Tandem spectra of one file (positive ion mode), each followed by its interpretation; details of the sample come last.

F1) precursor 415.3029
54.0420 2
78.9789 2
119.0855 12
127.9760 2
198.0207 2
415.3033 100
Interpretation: [M+Na]+ of C21H44O6; a weak lead is 2-[2-[2-[2-(2-undecoxyethoxy)ethoxy]ethoxy]ethoxy]ethanol, CCCCCCCCCCCOCCOCCOCCOCCOCCO or something close to it. Class: Organooxygen compounds. This ion alone may not settle the call. (p = 0.65). tR 6.4 min.
Peak formulas, by exact mass: 119.0855: C9H11+ | 415.3033: C21H44NaO6+ (precursor)

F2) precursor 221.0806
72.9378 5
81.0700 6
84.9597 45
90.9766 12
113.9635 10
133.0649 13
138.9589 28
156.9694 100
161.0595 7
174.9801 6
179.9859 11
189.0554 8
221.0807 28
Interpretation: Ion formula C12H13O4+; adduct and structure open. This scan alone may not settle the call. Much of the strong signal is not assigned to this ion. tR 6.5 min.

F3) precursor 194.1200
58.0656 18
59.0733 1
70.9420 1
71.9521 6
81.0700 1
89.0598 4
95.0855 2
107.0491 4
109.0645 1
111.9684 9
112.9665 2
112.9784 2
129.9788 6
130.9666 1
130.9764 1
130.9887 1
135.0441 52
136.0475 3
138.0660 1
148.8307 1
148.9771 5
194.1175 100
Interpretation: C11H16NO2+; most likely C11H15NO2 as [M+H]+. No structure assigned. (p = 0.85). tR 6.4 min.
Possible structures for C11H15NO2 [M+H]+ (probability): 35% Butyl 4-aminobenzoate, CCCCOC(=O)c1ccc(N)cc1 | 4% pentyl pyridine-4-carboxylate, CCCCCOC(=O)c1ccncc1 | 61% not listed
Peak formulas, by exact mass: 58.0656: C3H8N+ | 107.0491: C7H7O+ | 135.0441: C8H7O2+ | 194.1175: C11H16NO2+ (precursor)

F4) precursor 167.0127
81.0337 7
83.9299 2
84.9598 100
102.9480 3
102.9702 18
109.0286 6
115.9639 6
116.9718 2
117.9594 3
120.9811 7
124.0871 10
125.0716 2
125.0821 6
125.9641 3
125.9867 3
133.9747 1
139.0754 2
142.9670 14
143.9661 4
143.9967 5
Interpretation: Likely inorganic or metal-containing ion. (p = 0.80). tR 6.4 min.

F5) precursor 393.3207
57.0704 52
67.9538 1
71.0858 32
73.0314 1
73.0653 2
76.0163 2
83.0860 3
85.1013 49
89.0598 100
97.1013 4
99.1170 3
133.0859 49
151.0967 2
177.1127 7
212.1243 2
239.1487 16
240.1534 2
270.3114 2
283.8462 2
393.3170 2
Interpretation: [M+H]+ of C21H44O6; probably 2-[2-[2-[2-(2-undecoxyethoxy)ethoxy]ethoxy]ethoxy]ethanol, CCCCCCCCCCCOCCOCCOCCOCCOCCO or a near isomer. Class: Organooxygen compounds. (p = 0.71). tR 6.4 min.
Possible structures for C21H44O6 [M+H]+ (probability): 71% 2-[2-[2-[2-(2-undecoxyethoxy)ethoxy]ethoxy]ethoxy]ethanol, CCCCCCCCCCCOCCOCCOCCOCCOCCO | 29% not listed
Peak formulas, by exact mass: 57.0704: C4H9+ | 71.0858: C5H11+ | 85.1013: C6H13+ | 239.1487: C10H23O6+ | 393.3170: C21H45O6+ (precursor)

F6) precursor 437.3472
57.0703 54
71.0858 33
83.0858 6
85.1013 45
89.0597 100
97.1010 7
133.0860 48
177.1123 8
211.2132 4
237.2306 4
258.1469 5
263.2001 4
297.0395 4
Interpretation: [M+H]+ of C23H48O7; a weak lead is CCCCCCCCCCCOCCOCCOCCOCCOCCOCCO or something close to it. Class: Organooxygen compounds. (p = 0.59). tR 6.4 min.
Possible structures for C23H48O7 [M+H]+ (probability): 59% CCCCCCCCCCCOCCOCCOCCOCCOCCOCCO | 41% not listed
Peak formulas, by exact mass: 57.0703: C4H9+ | 71.0858: C5H11+ | 83.0858: C6H11+ | 85.1013: C6H13+ | 89.0597: C4H9O2+ | 97.1010: C7H13+ | 133.0860: C6H13O3+ | 177.1123: C8H17O4+

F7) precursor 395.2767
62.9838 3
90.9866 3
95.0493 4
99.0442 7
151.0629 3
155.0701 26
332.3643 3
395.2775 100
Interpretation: Fragments with one fitting formula: 155.0701 C8H11O3+, 99.0442 C5H7O2+, 95.0493 C6H7O+. Tentative formulas, best first: C21H40NaO5+, score 0.11. tR 6.7 min.

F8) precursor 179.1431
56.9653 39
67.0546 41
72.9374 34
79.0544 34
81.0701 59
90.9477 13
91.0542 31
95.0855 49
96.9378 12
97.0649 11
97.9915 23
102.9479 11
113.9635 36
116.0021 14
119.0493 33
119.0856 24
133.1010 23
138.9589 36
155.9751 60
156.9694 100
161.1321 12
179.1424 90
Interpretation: Ion formula C12H19O+; adduct and structure open. tR 6.5 min.

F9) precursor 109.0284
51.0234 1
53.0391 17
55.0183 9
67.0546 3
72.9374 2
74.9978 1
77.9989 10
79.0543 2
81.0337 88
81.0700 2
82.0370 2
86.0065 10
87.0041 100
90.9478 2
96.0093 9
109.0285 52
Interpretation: Ion formula C6H5O2+; adduct and structure open. (p = 0.96). tR 6.5 min.
Possible structures (probability): 30% 5-Hydroxymethyl-2-furancarboxaldehyde, O=Cc1ccc(CO)o1 as [M+H-H2O]+ | 10% 1,4-benzoquinone, O=C1C=CC(=O)C=C1 as [M+H]+ | 6% 1,2-Benzoquinone, O=C1C=CC=CC1=O as [M+H]+ | 54% not listed
Peak formulas, by exact mass: 53.0391: C4H5+ | 55.0183: C3H3O+ | 81.0337: C5H5O+ | 109.0285: C6H5O2+ (precursor)

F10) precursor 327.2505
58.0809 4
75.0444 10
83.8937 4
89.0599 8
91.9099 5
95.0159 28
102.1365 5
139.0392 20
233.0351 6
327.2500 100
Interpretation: Tentative composition C17H36NaO4+. This ion alone may not settle the call. tR 6.4 min.

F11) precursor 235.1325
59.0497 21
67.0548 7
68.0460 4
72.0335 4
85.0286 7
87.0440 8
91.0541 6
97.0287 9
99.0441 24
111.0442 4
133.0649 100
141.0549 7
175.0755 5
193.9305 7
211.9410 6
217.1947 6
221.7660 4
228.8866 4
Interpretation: C14H19O3+; most likely C14H18O3 as [M+H]+. No structure assigned. (p = 0.72). tR 6.5 min.
Peak formulas, by exact mass: 59.0497: C3H7O+ | 67.0548: C5H7+ | 85.0286: C4H5O2+ | 87.0440: C4H7O2+ | 91.0541: C7H7+ | 97.0287: C5H5O2+ | 99.0441: C5H7O2+ | 111.0442: C6H7O2+ | 133.0649: C9H9O+ | 141.0549: C7H9O3+ | 175.0755: C11H11O2+

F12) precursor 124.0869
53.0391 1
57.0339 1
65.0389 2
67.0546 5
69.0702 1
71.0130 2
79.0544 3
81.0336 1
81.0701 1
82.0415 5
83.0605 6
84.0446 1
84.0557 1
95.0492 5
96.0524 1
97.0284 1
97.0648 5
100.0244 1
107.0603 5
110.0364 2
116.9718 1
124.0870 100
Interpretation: Ion formula C6H10N3+; adduct and structure open. tR 6.5 min.

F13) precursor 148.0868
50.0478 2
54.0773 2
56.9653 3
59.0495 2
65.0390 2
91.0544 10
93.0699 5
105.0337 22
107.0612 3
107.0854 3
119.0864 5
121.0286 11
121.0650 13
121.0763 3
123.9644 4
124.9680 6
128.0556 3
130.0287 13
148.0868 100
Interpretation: Tentative composition C8H10N3+. This scan alone may not settle the call. tR 6.4 min.

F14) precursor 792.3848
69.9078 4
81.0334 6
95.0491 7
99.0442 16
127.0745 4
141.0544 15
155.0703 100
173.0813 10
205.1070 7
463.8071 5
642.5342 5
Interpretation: Fragments with one fitting formula: 155.0703 C8H11O3+, 99.0442 C5H7O2+, 95.0491 C6H7O+, 81.0334 C5H5O+. tR 6.3 min.

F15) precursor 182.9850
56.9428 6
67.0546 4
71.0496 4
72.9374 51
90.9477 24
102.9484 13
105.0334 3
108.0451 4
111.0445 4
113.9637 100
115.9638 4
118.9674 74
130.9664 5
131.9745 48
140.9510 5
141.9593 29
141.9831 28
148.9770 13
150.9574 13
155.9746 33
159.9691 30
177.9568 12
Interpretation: Likely inorganic or metal-containing ion. (p = 0.80). tR 6.4 min.

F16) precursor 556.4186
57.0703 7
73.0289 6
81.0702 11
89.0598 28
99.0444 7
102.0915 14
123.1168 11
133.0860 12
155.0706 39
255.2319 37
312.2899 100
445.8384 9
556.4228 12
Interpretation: C31H58NO7+; most likely C31H57NO7 as [M+H]+. No structure assigned. (p = 0.74). tR 6.7 min.
Possible structures for C31H57NO7 [M+H]+ (probability): 18% CCCCCCCCCCCCCC(=O)OCCN1C(C)(C)CC(OC(=O)CCC(=O)OCCO)CC1(C)C (in silico) | 82% not listed
Peak formulas, by exact mass: 57.0703: C4H9+ | 73.0289: C3H5O2+ | 81.0702: C6H9+ | 99.0444: C5H7O2+ | 102.0915: C5H12NO+ | 123.1168: C9H15+ | 155.0706: C8H11O3+ | 255.2319: C16H31O2+ | 312.2899: C19H38NO2+ | 556.4228: C31H58NO7+ (precursor)

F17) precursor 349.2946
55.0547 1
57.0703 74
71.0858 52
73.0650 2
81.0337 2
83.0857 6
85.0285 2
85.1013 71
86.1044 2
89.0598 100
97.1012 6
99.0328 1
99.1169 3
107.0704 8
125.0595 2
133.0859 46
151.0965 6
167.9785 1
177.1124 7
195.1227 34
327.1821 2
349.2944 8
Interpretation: [M+H]+ of C19H40O5; probably 2-[2-[2-(2-undecoxyethoxy)ethoxy]ethoxy]ethanol, CCCCCCCCCCCOCCOCCOCCOCCO or a near isomer. Class: Organooxygen compounds. (p = 0.72). tR 6.3 min.
Possible structures for C19H40O5 [M+H]+ (probability): 72% 2-[2-[2-(2-undecoxyethoxy)ethoxy]ethoxy]ethanol, CCCCCCCCCCCOCCOCCOCCOCCO | 28% not listed
Peak formulas, by exact mass: 57.0703: C4H9+ | 71.0858: C5H11+ | 83.0857: C6H11+ | 85.1013: C6H13+ | 97.1012: C7H13+ | 107.0704: C4H11O3+ | 151.0965: C6H15O4+ | 195.1227: C8H19O5+ | 349.2944: C19H41O5+ (precursor)

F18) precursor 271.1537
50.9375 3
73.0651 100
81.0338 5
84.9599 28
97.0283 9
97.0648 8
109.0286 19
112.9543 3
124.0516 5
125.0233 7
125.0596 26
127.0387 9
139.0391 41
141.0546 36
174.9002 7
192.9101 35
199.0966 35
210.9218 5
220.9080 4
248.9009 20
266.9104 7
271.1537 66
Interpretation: Tentative composition C14H23O5+. The call may need more than this one scan. (p = 0.67). tR 6.5 min.
Peak formulas, by exact mass: 73.0651: C4H9O+ | 81.0338: C5H5O+ | 97.0283: C5H5O2+ | 97.0648: C6H9O+ | 109.0286: C6H5O2+ | 125.0233: C6H5O3+ | 125.0596: C7H9O2+ | 127.0387: C6H7O3+ | 139.0391: C7H7O3+ | 141.0546: C7H9O3+ | 199.0966: C10H15O4+ | 271.1537: C14H23O5+ (precursor)

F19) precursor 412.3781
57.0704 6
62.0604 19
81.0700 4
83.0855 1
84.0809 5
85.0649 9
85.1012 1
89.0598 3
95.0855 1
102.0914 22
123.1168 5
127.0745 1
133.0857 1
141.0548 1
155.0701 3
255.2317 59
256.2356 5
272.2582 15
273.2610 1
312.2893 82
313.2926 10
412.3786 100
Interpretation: C25H50NO3+; most likely C25H49NO3 as [M+H]+. No structure assigned. Class: Fatty Acyls. (p = 0.88). tR 6.5 min.
Possible structures for C25H49NO3 [M+H]+ (probability): 18% CCCCCCCCCCCCCC(=O)OCCN1C(C)(C)CC(O)CC1(C)C (in silico) | 82% not listed
Peak formulas, by exact mass: 57.0704: C4H9+ | 62.0604: C2H8NO+ | 81.0700: C6H9+ | 84.0809: C5H10N+ | 85.0649: C5H9O+ | 102.0914: C5H12NO+ | 123.1168: C9H15+ | 255.2317: C16H31O2+ | 272.2582: C16H34NO2+ | 312.2893: C19H38NO2+ | 412.3786: C25H50NO3+ (precursor)

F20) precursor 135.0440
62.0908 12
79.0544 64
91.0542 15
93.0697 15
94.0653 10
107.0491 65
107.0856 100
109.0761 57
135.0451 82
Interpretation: Ion formula C8H7O2+; adduct and structure open. tR 6.5 min.

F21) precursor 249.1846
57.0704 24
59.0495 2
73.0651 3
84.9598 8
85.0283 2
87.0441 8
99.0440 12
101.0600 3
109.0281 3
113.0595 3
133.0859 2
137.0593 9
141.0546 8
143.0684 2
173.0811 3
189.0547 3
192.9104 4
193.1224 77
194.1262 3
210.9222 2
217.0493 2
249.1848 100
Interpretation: [M+H]+ of C16H24O2; a weak lead is 3',5'-Bis(tert-butyl)-4'-hydroxyacetophenone, CC(=O)c1cc(C(C)(C)C)c(O)c(C(C)(C)C)c1 or something close to it. (p = 0.54). tR 6.4 min.
Possible structures for C16H24O2 [M+H]+ (probability): 42% 3',5'-Bis(tert-butyl)-4'-hydroxyacetophenone, CC(=O)c1cc(C(C)(C)C)c(O)c(C(C)(C)C)c1 | 58% not listed
Peak formulas, by exact mass: 57.0704: C4H9+ | 73.0651: C4H9O+ | 87.0441: C4H7O2+ | 99.0440: C5H7O2+ | 109.0281: C6H5O2+ | 113.0595: C6H9O2+ | 137.0593: C8H9O2+ | 193.1224: C12H17O2+ | 249.1848: C16H25O2+ (precursor)

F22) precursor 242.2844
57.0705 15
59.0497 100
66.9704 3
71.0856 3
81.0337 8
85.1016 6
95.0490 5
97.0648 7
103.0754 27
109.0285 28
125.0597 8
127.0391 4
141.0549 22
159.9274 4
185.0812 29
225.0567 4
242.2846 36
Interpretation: Ion formula C16H36N+; adduct and structure open. Much of the strong signal is not assigned to this ion. tR 6.6 min.

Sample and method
Species: Homo sapiens
Acquired on: Q Exactive
Study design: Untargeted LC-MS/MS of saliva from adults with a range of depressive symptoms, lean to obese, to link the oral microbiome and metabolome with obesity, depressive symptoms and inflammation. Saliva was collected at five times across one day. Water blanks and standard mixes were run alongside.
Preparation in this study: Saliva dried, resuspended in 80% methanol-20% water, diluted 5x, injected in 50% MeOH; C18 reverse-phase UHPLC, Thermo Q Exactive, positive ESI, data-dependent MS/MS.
Time: 19:00 h
Material: saliva
Extract: 80% methanol
Data set: SEED - Saliva Dataset
Accession: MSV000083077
